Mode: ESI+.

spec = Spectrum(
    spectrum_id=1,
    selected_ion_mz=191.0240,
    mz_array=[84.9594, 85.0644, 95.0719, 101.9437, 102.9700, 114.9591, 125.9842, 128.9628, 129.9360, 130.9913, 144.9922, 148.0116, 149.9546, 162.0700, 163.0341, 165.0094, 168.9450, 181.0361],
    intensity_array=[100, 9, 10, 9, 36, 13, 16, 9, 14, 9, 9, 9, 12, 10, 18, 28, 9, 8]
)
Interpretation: Reads as inorganic or metal-containing ion. Confidence 0.65. RT 1.8 min.

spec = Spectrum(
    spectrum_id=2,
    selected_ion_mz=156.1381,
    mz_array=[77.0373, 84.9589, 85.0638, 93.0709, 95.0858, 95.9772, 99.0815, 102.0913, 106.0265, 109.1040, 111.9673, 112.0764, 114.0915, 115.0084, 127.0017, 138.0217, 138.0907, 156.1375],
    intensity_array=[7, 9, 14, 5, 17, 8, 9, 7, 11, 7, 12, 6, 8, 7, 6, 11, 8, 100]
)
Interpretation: Tentative composition C9H18NO+. This scan alone may not settle the call. RT 1.9 min.

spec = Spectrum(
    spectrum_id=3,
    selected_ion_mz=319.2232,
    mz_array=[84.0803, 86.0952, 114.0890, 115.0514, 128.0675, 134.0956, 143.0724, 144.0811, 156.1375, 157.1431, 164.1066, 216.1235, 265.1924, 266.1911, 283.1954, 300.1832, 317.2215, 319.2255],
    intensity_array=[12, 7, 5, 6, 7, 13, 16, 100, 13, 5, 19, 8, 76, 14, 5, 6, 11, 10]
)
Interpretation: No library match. No formula scored well. By mass alone: 84.0803 C5H10N+. RT 2.7 min.

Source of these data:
Organism: Homo sapiens
MS platform: maXis
Preparation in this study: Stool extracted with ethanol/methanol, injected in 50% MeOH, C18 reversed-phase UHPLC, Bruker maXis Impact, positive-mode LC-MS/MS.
Material: stool
Extract: ethanol extraction
Recent antibiotic use: <6 months
Dataset: CMI - UVA Fecal Metabolomics 10.11.2018
Accession: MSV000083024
